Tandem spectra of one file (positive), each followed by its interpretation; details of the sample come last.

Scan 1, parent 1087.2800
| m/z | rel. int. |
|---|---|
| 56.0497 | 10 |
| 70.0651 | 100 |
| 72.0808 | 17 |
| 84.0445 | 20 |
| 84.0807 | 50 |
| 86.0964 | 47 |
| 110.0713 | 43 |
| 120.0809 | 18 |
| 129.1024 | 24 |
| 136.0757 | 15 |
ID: Small ions: 136.0757 C8H10NO+, 129.1024 C6H13N2O+, 120.0809 C8H10N+, 110.0713 C5H8N3+, 86.0964 C5H12N+, 84.0807 C5H10N+, 84.0445 C4H6NO+, 72.0808 C4H10N+, 70.0651 C4H8N+, 56.0497 C3H6N+. Elutes at 294 s.

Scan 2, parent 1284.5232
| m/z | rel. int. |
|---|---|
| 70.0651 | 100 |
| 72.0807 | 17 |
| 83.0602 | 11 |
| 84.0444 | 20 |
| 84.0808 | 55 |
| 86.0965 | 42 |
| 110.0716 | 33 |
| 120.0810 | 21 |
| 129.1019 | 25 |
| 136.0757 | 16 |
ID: Small ions: 136.0757 C8H10NO+, 120.0810 C8H10N+, 110.0716 C5H8N3+, 86.0965 C5H12N+, 84.0808 C5H10N+, 84.0444 C4H6NO+, 83.0602 C4H7N2+, 72.0807 C4H10N+, 70.0651 C4H8N+. Elutes at 294 s.

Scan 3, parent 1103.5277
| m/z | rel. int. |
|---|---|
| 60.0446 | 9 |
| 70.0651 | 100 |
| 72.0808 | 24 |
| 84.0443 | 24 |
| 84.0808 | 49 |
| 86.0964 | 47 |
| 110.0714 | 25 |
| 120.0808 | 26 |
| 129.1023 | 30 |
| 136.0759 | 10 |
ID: Small ions: 136.0759 C8H10NO+, 129.1023 C6H13N2O+, 120.0808 C8H10N+, 110.0714 C5H8N3+, 86.0964 C5H12N+, 84.0808 C5H10N+, 84.0443 C4H6NO+, 72.0808 C4H10N+, 70.0651 C4H8N+, 60.0446 C2H6NO+. Elutes at 295 s.

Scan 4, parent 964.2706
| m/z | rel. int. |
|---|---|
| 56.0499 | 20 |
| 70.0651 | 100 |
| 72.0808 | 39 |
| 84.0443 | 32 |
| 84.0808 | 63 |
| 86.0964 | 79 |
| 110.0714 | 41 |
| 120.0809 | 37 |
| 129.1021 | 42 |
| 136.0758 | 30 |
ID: Small ions: 136.0758 C8H10NO+, 129.1021 C6H13N2O+, 120.0809 C8H10N+, 110.0714 C5H8N3+, 86.0964 C5H12N+, 84.0808 C5H10N+, 84.0443 C4H6NO+, 72.0808 C4H10N+, 70.0651 C4H8N+, 56.0499 C3H6N+. Elutes at 296 s.

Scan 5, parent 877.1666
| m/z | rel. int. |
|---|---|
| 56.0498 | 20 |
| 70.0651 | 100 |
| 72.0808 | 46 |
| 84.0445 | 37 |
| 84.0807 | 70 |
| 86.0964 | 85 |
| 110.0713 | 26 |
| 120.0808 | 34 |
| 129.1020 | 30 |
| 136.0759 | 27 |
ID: Small ions: 136.0759 C8H10NO+, 129.1020 C6H13N2O+, 120.0808 C8H10N+, 110.0713 C5H8N3+, 86.0964 C5H12N+, 84.0807 C5H10N+, 84.0445 C4H6NO+, 72.0808 C4H10N+, 70.0651 C4H8N+, 56.0498 C3H6N+. Elutes at 304 s.

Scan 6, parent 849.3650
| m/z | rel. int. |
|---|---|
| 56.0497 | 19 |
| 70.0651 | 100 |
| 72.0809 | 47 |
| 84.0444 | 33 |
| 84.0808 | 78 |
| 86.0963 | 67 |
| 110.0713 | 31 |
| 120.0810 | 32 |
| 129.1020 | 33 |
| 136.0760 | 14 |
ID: Ion formula probably C40H62N2NaO12S2+. This ion alone may not settle the call. Confidence 0.60. Elutes at 312 s.
Assigned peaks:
  56.0497: C3H6N+
  70.0651: C4H8N+
  72.0809: C4H10N+
  84.0444: C4H6NO+
  84.0808: C5H10N+
  86.0963: C5H12N+
  120.0810: C8H10N+
  129.1020: C6H13N2O+
  136.0760: C8H10NO+

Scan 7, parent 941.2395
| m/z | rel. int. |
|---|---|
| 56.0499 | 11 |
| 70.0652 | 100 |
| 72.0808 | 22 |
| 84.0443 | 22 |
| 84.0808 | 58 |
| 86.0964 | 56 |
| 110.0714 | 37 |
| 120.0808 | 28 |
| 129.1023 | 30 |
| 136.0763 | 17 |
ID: Small ions: 136.0763 C8H10NO+, 129.1023 C6H13N2O+, 120.0808 C8H10N+, 110.0714 C5H8N3+, 86.0964 C5H12N+, 84.0808 C5H10N+, 84.0443 C4H6NO+, 72.0808 C4H10N+, 70.0652 C4H8N+, 56.0499 C3H6N+. Elutes at 290 s.

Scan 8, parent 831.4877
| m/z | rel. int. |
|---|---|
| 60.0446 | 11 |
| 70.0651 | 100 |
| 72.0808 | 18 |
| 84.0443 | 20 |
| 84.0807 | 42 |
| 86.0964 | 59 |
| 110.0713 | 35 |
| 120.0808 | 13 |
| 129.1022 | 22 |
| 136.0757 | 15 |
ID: Small ions: 136.0757 C8H10NO+, 129.1022 C6H13N2O+, 120.0808 C8H10N+, 110.0713 C5H8N3+, 86.0964 C5H12N+, 84.0807 C5H10N+, 84.0443 C4H6NO+, 72.0808 C4H10N+, 70.0651 C4H8N+, 60.0446 C2H6NO+. Elutes at 292 s.

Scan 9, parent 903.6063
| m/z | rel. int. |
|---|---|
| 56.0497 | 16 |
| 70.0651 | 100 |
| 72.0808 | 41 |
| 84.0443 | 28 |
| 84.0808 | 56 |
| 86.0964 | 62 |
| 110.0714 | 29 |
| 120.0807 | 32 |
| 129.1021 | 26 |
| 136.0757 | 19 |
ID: Small ions: 136.0757 C8H10NO+, 129.1021 C6H13N2O+, 120.0807 C8H10N+, 110.0714 C5H8N3+, 86.0964 C5H12N+, 84.0808 C5H10N+, 84.0443 C4H6NO+, 72.0808 C4H10N+, 70.0651 C4H8N+, 56.0497 C3H6N+. Elutes at 298 s.

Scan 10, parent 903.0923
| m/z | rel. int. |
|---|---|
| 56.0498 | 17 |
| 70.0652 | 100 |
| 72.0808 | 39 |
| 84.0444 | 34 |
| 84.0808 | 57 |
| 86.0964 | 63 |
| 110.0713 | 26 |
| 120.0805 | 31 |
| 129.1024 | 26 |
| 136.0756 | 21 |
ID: Small ions: 136.0756 C8H10NO+, 129.1024 C6H13N2O+, 120.0805 C8H10N+, 110.0713 C5H8N3+, 86.0964 C5H12N+, 84.0808 C5H10N+, 84.0444 C4H6NO+, 72.0808 C4H10N+, 70.0652 C4H8N+, 56.0498 C3H6N+. Elutes at 302 s.

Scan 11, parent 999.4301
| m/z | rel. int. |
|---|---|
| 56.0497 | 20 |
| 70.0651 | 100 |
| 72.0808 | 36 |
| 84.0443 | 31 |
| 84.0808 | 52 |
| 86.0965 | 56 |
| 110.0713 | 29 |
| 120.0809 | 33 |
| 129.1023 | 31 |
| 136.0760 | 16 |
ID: Small ions: 136.0760 C8H10NO+, 129.1023 C6H13N2O+, 120.0809 C8H10N+, 110.0713 C5H8N3+, 86.0965 C5H12N+, 84.0808 C5H10N+, 84.0443 C4H6NO+, 72.0808 C4H10N+, 70.0651 C4H8N+, 56.0497 C3H6N+. Elutes at 307 s.

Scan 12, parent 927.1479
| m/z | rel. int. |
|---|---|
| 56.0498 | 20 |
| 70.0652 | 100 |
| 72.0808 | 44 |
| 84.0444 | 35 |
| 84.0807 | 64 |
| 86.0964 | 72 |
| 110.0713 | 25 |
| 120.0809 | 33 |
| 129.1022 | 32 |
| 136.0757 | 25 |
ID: Small ions: 136.0757 C8H10NO+, 129.1022 C6H13N2O+, 120.0809 C8H10N+, 110.0713 C5H8N3+, 86.0964 C5H12N+, 84.0807 C5H10N+, 84.0444 C4H6NO+, 72.0808 C4H10N+, 70.0652 C4H8N+, 56.0498 C3H6N+. Elutes at 302 s.

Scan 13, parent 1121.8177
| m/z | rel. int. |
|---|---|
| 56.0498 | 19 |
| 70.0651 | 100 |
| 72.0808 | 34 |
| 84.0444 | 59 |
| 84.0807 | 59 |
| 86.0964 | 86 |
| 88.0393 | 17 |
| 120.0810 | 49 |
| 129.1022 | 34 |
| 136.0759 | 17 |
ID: Small ions: 136.0759 C8H10NO+, 129.1022 C6H13N2O+, 120.0810 C8H10N+, 88.0393 C3H6NO2+, 86.0964 C5H12N+, 84.0807 C5H10N+, 84.0444 C4H6NO+, 72.0808 C4H10N+, 70.0651 C4H8N+, 56.0498 C3H6N+. Elutes at 305 s.

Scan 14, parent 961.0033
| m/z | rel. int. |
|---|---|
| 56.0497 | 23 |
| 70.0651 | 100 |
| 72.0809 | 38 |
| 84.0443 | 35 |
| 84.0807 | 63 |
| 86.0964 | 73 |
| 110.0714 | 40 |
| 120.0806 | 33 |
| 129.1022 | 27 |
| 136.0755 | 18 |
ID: Small ions: 136.0755 C8H10NO+, 129.1022 C6H13N2O+, 120.0806 C8H10N+, 110.0714 C5H8N3+, 86.0964 C5H12N+, 84.0807 C5H10N+, 84.0443 C4H6NO+, 72.0809 C4H10N+, 70.0651 C4H8N+, 56.0497 C3H6N+. Elutes at 313 s.

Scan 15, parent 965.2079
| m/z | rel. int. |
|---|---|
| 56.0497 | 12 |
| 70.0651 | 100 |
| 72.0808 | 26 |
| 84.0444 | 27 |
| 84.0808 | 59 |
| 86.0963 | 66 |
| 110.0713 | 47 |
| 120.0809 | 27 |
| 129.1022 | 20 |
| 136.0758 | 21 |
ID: Small ions: 136.0758 C8H10NO+, 129.1022 C6H13N2O+, 120.0809 C8H10N+, 110.0713 C5H8N3+, 86.0963 C5H12N+, 84.0808 C5H10N+, 84.0444 C4H6NO+, 72.0808 C4H10N+, 70.0651 C4H8N+, 56.0497 C3H6N+. Elutes at 296 s.

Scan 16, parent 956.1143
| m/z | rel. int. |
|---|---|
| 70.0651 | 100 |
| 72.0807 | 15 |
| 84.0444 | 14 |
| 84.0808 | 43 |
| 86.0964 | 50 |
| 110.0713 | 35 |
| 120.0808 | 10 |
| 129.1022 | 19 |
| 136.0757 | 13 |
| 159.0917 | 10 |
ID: Small ions: 159.0917 C10H11N2+, 136.0757 C8H10NO+, 129.1022 C6H13N2O+, 120.0808 C8H10N+, 110.0713 C5H8N3+, 86.0964 C5H12N+, 84.0808 C5H10N+, 84.0444 C4H6NO+, 72.0807 C4H10N+, 70.0651 C4H8N+. Elutes at 287 s.

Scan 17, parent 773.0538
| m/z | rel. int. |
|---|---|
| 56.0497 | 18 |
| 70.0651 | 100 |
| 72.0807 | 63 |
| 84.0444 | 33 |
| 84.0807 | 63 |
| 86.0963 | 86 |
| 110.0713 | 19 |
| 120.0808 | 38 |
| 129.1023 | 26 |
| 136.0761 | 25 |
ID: Small ions: 136.0761 C8H10NO+, 129.1023 C6H13N2O+, 120.0808 C8H10N+, 110.0713 C5H8N3+, 86.0963 C5H12N+, 84.0807 C5H10N+, 84.0444 C4H6NO+, 72.0807 C4H10N+, 70.0651 C4H8N+, 56.0497 C3H6N+. Elutes at 296 s.

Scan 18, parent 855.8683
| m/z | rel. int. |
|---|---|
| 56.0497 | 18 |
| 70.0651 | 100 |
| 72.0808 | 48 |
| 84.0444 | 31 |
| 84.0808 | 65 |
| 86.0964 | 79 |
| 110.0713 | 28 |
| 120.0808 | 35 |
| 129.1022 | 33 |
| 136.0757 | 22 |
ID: Small ions: 136.0757 C8H10NO+, 129.1022 C6H13N2O+, 120.0808 C8H10N+, 110.0713 C5H8N3+, 86.0964 C5H12N+, 84.0808 C5H10N+, 84.0444 C4H6NO+, 72.0808 C4H10N+, 70.0651 C4H8N+, 56.0497 C3H6N+. Elutes at 295 s.

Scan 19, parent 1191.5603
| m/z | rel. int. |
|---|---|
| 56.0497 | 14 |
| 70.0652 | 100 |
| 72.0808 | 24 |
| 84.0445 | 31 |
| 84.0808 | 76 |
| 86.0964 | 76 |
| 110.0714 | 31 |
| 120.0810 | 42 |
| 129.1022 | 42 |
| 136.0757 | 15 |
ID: Small ions: 136.0757 C8H10NO+, 129.1022 C6H13N2O+, 120.0810 C8H10N+, 110.0714 C5H8N3+, 86.0964 C5H12N+, 84.0808 C5H10N+, 84.0445 C4H6NO+, 72.0808 C4H10N+, 70.0652 C4H8N+, 56.0497 C3H6N+. Elutes at 294 s.

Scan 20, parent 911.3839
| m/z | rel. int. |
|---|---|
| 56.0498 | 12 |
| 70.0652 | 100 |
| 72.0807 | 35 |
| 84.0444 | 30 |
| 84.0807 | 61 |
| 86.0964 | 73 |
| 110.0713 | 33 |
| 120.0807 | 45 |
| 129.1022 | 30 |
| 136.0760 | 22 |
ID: Small ions: 136.0760 C8H10NO+, 129.1022 C6H13N2O+, 120.0807 C8H10N+, 110.0713 C5H8N3+, 86.0964 C5H12N+, 84.0807 C5H10N+, 84.0444 C4H6NO+, 72.0807 C4H10N+, 70.0652 C4H8N+, 56.0498 C3H6N+. Elutes at 319 s.

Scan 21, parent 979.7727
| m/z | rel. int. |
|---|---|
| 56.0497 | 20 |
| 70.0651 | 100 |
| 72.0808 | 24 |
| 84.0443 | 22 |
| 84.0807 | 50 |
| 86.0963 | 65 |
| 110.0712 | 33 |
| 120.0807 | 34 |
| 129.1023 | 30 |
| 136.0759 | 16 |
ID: Small ions: 136.0759 C8H10NO+, 129.1023 C6H13N2O+, 120.0807 C8H10N+, 110.0712 C5H8N3+, 86.0963 C5H12N+, 84.0807 C5H10N+, 84.0443 C4H6NO+, 72.0808 C4H10N+, 70.0651 C4H8N+, 56.0497 C3H6N+. Elutes at 302 s.

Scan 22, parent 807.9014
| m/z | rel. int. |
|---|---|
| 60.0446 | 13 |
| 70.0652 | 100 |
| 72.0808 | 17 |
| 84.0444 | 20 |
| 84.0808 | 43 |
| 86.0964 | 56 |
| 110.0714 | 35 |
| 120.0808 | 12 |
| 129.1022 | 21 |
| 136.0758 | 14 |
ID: Small ions: 136.0758 C8H10NO+, 129.1022 C6H13N2O+, 120.0808 C8H10N+, 110.0714 C5H8N3+, 86.0964 C5H12N+, 84.0808 C5H10N+, 84.0444 C4H6NO+, 72.0808 C4H10N+, 70.0652 C4H8N+, 60.0446 C2H6NO+. Elutes at 289 s.

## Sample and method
Source: Mus musculus
Mass spectrometer: Q Exactive
Run details: material: cecum; extract: 70% methanol
Title: BAAT knockout mouse metabolome
Keywords: Mouse, bile acid, BAAT
MassIVE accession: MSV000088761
